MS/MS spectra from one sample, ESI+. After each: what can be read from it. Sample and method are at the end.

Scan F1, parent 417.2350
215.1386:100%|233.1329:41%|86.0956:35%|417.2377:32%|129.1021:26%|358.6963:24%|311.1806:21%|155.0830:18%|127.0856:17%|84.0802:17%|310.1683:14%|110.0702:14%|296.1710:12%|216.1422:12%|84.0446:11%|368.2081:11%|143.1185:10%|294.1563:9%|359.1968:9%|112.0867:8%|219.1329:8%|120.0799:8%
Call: Low-mass fragments fit 129.1021 C6H13N2O+, 86.0956 C5H12N+, 84.0802 C5H10N+, 84.0446 C4H6NO+. Commonly read as 86.0956 (leucine or isoleucine immonium), 84.0802 (lysine or pipecolate immonium), though other structures fit. Observed at 122 s.

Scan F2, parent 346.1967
86.0957:100% C5H12N+|247.1272:79% C10H19N2O5+ loss of C5H9NO|215.1019:64% C9H15N2O4+|272.1339:58% C12H20N2O5+•|187.1081:38% C8H15N2O3+|315.1778:37% C14H25N3O5+•|129.1013:31% C6H13N2O+|120.0794:26%|188.0943:23% C11H12N2O+•|201.1230:20% C9H17N2O3+|132.1005:20% C6H14NO2+|169.0980:19%|84.0806:16% C5H10N+|141.1009:15% C7H13N2O+|112.0851:15% C5H10N3+|183.1214:13%|110.0717:12%|344.6946:10%|84.0422:10%|344.1978:10%|200.1484:10%|104.0511:10%
Call: Tentative composition C15H28N3O6+. (p = 0.82). Observed at 121 s.
Ranked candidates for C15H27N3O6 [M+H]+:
  Val-Asp-Ile, CCC(C)C(NC(=O)C(CC(=O)O)NC(=O)C(N)C(C)C)C(=O)O, p=0.10
  Leu-Asp-Val, CC(C)CC(N)C(=O)NC(CC(=O)O)C(=O)NC(C(=O)O)C(C)C, p=0.09
  Val-Asp-Leu, CC(C)CC(NC(=O)C(CC(=O)O)NC(=O)C(N)C(C)C)C(=O)O, p=0.08
  Ile-Asp-Val, CCC(C)C(N)C(=O)NC(CC(=O)O)C(=O)NC(C(=O)O)C(C)C, p=0.04
  other, p=0.69

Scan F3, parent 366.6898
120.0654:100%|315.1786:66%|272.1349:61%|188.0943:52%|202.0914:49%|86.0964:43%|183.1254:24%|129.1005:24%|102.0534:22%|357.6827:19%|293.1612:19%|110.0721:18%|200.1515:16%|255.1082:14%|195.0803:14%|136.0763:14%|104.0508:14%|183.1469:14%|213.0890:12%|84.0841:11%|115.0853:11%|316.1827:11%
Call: Low-mass fragments fit 115.0853 C5H11N2O+, 102.0534 C4H8NO2+, 86.0964 C5H12N+. Commonly read as 86.0964 (leucine or isoleucine immonium), though other structures fit. Observed at 105 s.

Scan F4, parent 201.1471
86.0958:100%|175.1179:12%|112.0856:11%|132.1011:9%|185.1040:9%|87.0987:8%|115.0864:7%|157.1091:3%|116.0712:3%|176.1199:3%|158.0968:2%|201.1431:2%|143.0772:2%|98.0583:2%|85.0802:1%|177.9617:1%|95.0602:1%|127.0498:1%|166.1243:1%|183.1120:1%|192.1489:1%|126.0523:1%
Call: Unknown. Observed at 102 s.

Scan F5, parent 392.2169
183.1483:100% C10H19N2O+|211.1431:53% C11H19N2O2+|86.0952:49% C5H12N+|136.0749:33% C8H10NO+|392.2170:26% C20H30N3O5+ precursor|295.1643:22% C15H23N2O4+ loss of C5H7NO|110.0694:16% C5H8N3+|249.1587:16% C14H21N2O2+|120.0800:13%|184.1488:12%|116.0701:12% C5H10NO2+|129.1022:9% C6H13N2O+|279.1450:8%|343.2018:8%|217.1169:8% C9H17N2O4+|156.0744:6%|244.1254:6%|245.1141:5%|251.1452:5%|277.1532:5% C15H21N2O3+|230.1101:5%|143.1180:5% C7H15N2O+
Call: [M+H]+ of C20H29N3O5; a weak lead is Pro-Leu-Tyr, CC(C)CC(NC(=O)C1CCCN1)C(=O)NC(Cc1ccc(O)cc1)C(=O)O or something close to it. (p = 0.51). Observed at 115 s.
Ranked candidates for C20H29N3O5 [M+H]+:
  Pro-Leu-Tyr, CC(C)CC(NC(=O)C1CCCN1)C(=O)NC(Cc1ccc(O)cc1)C(=O)O, p=0.13
  Pro-Ile-Tyr, CCC(C)C(NC(=O)C1CCCN1)C(=O)NC(Cc1ccc(O)cc1)C(=O)O, p=0.07
  other, p=0.80

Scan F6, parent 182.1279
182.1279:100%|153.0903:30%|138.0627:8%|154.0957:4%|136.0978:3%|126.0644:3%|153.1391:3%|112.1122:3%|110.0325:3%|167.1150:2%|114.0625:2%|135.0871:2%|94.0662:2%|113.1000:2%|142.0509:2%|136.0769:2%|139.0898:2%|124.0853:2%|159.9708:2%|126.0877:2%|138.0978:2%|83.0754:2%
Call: Composition C9H16N3O+; not identified further. A better scan would help confirm this. Observed at 120 s.

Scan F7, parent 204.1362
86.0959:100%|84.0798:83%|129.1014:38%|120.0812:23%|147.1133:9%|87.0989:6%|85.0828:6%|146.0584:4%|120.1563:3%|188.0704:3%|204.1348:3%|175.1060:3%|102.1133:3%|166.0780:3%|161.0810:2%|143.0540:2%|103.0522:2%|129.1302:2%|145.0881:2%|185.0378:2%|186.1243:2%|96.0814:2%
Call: Low-mass fragments fit 86.0959 C5H12N+, 84.0798 C5H10N+. Commonly read as 86.0959 (leucine or isoleucine immonium), 84.0798 (lysine or pipecolate immonium), though other structures fit. Observed at 118 s.

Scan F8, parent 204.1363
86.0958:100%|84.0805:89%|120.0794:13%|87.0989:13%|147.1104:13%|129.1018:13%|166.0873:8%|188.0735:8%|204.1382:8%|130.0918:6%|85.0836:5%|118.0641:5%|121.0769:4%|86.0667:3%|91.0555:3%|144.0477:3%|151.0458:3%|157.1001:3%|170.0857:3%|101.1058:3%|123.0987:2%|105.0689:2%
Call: Low-mass fragments fit 86.0958 C5H12N+, 84.0805 C5H10N+. Commonly read as 86.0958 (leucine or isoleucine immonium), 84.0805 (lysine or pipecolate immonium), though other structures fit. Observed at 119 s.

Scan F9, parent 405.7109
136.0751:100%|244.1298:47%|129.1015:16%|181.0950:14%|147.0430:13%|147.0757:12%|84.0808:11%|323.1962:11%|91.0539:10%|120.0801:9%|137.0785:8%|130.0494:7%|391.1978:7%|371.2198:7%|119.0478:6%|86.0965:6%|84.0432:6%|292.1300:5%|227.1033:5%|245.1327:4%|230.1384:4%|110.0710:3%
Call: Low-mass fragments fit 130.0494 C5H8NO3+, 91.0539 C7H7+, 86.0965 C5H12N+, 84.0808 C5H10N+. Observed at 103 s.

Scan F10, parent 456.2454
155.0811:100% C7H11N2O2+|127.0861:93% C6H11N2O+|456.2451:71% C20H34N5O7+ precursor|302.1724:35% C18H24NO3+|272.1598:27% C12H22N3O4+|229.1545:21% C11H21N2O3+|215.1386:17% C10H19N2O3+|86.0955:15% C5H12N+|399.2254:14%|86.0593:13% C4H8NO+|171.0753:12% C7H11N2O3+|129.1002:10%|325.1505:10%|189.0861:10% C7H13N2O4+|268.1293:9%|84.0801:8% C5H10N+|110.0716:7% C5H8N3+|197.1291:7%|156.0813:7%|128.0894:7%|303.1700:6% C17H23N2O3+|159.1114:6% C7H15N2O2+
Call: Ion C20H34N5O7+, likely [M+H]+ of C20H33N5O7; structure open. (p = 0.82). Observed at 102 s.

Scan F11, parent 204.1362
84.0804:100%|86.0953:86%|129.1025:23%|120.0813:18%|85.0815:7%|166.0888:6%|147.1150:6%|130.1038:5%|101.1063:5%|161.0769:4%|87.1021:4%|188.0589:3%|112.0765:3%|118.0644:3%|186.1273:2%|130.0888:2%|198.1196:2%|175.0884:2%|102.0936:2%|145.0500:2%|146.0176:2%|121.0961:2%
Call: Losses from the precursor: C2H5NO2 to 129.1025. Low-mass fragments fit 129.1025 C6H13N2O+, 86.0953 C5H12N+, 84.0804 C5H10N+. Commonly read as 86.0953 (leucine or isoleucine immonium), 84.0804 (lysine or pipecolate immonium), though other structures fit. Observed at 117 s.

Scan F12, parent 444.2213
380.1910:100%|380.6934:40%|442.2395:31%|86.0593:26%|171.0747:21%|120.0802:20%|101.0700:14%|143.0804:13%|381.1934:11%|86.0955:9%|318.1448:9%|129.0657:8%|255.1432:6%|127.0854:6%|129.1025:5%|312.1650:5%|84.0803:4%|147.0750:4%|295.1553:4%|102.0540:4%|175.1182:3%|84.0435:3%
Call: Low-mass fragments fit 143.0804 C6H11N2O2+, 129.1025 C6H13N2O+, 101.0700 C4H9N2O+, 86.0955 C5H12N+, 86.0593 C4H8NO+. Observed at 116 s.

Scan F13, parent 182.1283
182.1286:100% C9H16N3O+ precursor|153.0893:35% C7H11N3O+•|138.0660:11% C6H8N3O+ loss of C3H8|152.0810:6% C7H10N3O+ loss of C2H6|126.0673:5%|154.0940:4%|112.1116:4% C7H14N+ loss of C2H2N2O|139.0691:3%|167.1022:3%|154.1333:3% C8H16N3+ loss of CO|153.1400:2%|113.0604:2%|164.1173:2% C9H14N3+ loss of H2O|110.0967:2% C7H12N+ loss of C2H4N2O|140.1037:1%|123.0405:1%|122.0910:1%|136.0759:1%|154.0661:1%|124.0776:1%|111.0941:1%|81.0674:1%
Call: Ion C9H16N3O+, likely [M+H]+ of C9H15N3O; structure open. A better scan would help confirm this. (p = 0.92). Observed at 119 s.

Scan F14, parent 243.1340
86.0954:100% C5H12N+|197.1283:99% C10H17N2O2+ loss of CH2O2|84.0448:42% C4H6NO+|225.1233:37% C11H17N2O3+ loss of H2O|129.0638:24%|169.1354:14%|198.1323:13%|84.0796:13% C5H10N+|226.1235:13%|129.1037:7%|217.1340:6%|114.0655:5%|141.0639:5% C6H9N2O2+|120.0792:4%|87.0962:4%|142.0468:4%|154.1256:3%|95.0474:3%|211.1422:3%|114.0880:3%|215.1413:3%|138.0486:3%
Call: Ion C11H19N2O4+, likely [M+H]+ of C11H18N2O4; structure open. (p = 0.81). Observed at 112 s.
Ranked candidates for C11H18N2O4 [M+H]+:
  3-(5-butan-2-yl-3,6-dioxopiperazin-2-yl)propanoic acid, CCC(C)C1NC(=O)C(CCC(=O)O)NC1=O, p=0.07
  PyroglutamylIsoleucine, CCC(C)C(NC(=O)C1CCC(=O)N1)C(=O)O, p=0.06
  Pyroglutamylleucine, CC(C)CC(NC(=O)C1CCC(=O)N1)C(=O)O, p=0.05
  other, p=0.82

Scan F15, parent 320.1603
127.0859:100% C6H11N2O+|155.0809:97% C7H11N2O2+|263.1389:56% C14H19N2O3+ loss of C2H3NO|188.0711:26%|120.0799:20%|86.0958:19% C5H12N+|320.1605:16% C16H22N3O4+ precursor|129.1004:13% C6H13N2O+|146.0585:11% C9H8NO+|84.0811:10% C5H10N+|159.0900:9% C10H11N2+|274.1211:9%|303.1322:7% C16H19N2O4+ loss of NH3|128.0892:7%|156.0816:7%|205.0982:6%|118.0653:6% C8H8N+|171.1010:6% C9H15O3+|132.0817:5%|166.0875:5%|264.1404:5%|110.0696:4% C5H8N3+
Call: [M+H]+ of C16H21N3O4; probably Gly-Pro-Phe, NCC(=O)N1CCCC1C(=O)NC(Cc1ccccc1)C(=O)O or a near isomer. (p = 0.71). Observed at 102 s.
Ranked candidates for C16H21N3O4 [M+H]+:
  Gly-Pro-Phe, NCC(=O)N1CCCC1C(=O)NC(Cc1ccccc1)C(=O)O, p=0.71
  other, p=0.29

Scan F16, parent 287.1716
287.1703:100% C12H23N4O4+ precursor|86.0958:14% C5H12N+|229.0972:10%|112.0875:7%|120.0811:7%|156.0820:5%|175.1183:5% C6H15N4O2+|84.0438:5% C4H6NO+|168.0771:4%|106.0491:4% C3H8NO3+|84.0799:4% C5H10N+|116.0714:3%|174.0884:3%|158.0897:3%|228.1255:3%|95.0604:3% C5H7N2+|129.1097:3%|270.1506:3%|128.0665:2%|183.0883:2% C9H13NO3+•|227.1425:2%|173.0707:2% C10H9N2O+
Call: Ion C12H23N4O4+, likely [M+H]+ of C12H22N4O4; structure open. A better scan would help confirm this. (p = 0.73). Observed at 112 s.

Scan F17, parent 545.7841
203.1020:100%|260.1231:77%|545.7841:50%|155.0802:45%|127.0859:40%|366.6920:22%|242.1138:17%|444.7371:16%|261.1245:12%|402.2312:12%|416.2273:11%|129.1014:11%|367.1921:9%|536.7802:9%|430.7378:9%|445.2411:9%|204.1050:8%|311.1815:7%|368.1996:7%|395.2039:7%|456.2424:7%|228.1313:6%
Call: No annotation. Observed at 114 s.

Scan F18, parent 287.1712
287.1716:100% C12H23N4O4+ precursor|86.0963:13% C5H12N+|213.0875:13%|215.1405:11%|243.1346:11%|84.0445:6% C4H6NO+|228.1229:6% C11H18NO4+ loss of CH5N3|112.0873:6% C5H10N3+|175.1186:6% C6H15N4O2+|84.0810:5% C5H10N+|116.0696:4% C5H10NO2+|106.0494:4% C3H8NO3+|174.0875:4%|120.0794:4%|184.1320:4% C10H18NO2+|88.0393:4% C3H6NO2+|158.0919:3% C6H12N3O2+|133.0594:3% C4H9N2O3+|245.1307:3%|254.1620:3%|102.0554:3% C4H8NO2+|230.1149:3%
Call: Ion C12H23N4O4+, likely [M+H]+ of C12H22N4O4; structure open. (p = 0.77). Observed at 122 s.

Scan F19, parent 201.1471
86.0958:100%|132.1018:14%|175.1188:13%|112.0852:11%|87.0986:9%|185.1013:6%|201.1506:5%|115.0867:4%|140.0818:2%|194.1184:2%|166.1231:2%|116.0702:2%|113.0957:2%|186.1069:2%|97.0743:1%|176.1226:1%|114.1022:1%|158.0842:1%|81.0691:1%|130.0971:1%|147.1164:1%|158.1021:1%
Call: Low-mass fragments fit 132.1018 C6H14NO2+. Observed at 103 s.

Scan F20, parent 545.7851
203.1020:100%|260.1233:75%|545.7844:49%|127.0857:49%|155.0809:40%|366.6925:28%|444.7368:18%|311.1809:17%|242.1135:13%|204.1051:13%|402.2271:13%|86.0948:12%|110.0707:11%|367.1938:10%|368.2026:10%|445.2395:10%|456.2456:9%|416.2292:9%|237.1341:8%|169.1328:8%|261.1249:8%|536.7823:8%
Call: Low-mass fragments fit 86.0948 C5H12N+. Observed at 116 s.

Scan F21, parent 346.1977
86.0958:100% C5H12N+|229.1191:48% C13H15N3O+•|233.1140:46% C12H15N3O2+•|201.1239:28% C12H15N3+•|187.1089:8%|346.1970:7% C15H28N3O6+ precursor|118.0864:7% C5H12NO2+|183.1124:5% C9H15N2O2+|152.0729:4%|215.1022:3%|127.0871:3%|88.0387:3%|214.1178:3%|230.1197:3%|84.0802:2%|87.1002:2%|202.1233:2%|234.1163:2%|129.1005:2%|169.0951:2%|173.0911:2%|344.1969:2%
Call: [M+H]+ of C15H27N3O6; a weak lead is Leu-Asp-Val, CC(C)CC(N)C(=O)NC(CC(=O)O)C(=O)NC(C(=O)O)C(C)C or something close to it. (p = 0.51). Observed at 108 s.
Ranked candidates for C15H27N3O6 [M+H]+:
  Leu-Asp-Val, CC(C)CC(N)C(=O)NC(CC(=O)O)C(=O)NC(C(=O)O)C(C)C, p=0.22
  Ile-Asp-Val, CCC(C)C(N)C(=O)NC(CC(=O)O)C(=O)NC(C(=O)O)C(C)C, p=0.04
  other, p=0.74

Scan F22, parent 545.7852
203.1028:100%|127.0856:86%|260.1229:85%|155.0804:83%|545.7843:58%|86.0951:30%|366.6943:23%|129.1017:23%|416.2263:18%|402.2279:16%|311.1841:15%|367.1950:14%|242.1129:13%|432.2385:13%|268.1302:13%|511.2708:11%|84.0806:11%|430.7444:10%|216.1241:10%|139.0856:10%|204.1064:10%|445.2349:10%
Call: Low-mass fragments fit 86.0951 C5H12N+, 84.0806 C5H10N+. Commonly read as 86.0951 (leucine or isoleucine immonium), though other structures fit. Observed at 109 s.

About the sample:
Source given for the study: Homo sapiens
Acquired on: maXis
Study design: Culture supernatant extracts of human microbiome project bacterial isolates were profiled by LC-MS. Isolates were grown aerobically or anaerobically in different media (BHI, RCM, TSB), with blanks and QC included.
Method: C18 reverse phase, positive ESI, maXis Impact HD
Strain: Streptococcus sp. ACS2
Extract: SPE, 100% methanol elution
Medium: reinforced clostridial medium
Material: culture supernatant
Setting: aerobic
Dataset: HMP cultures full set
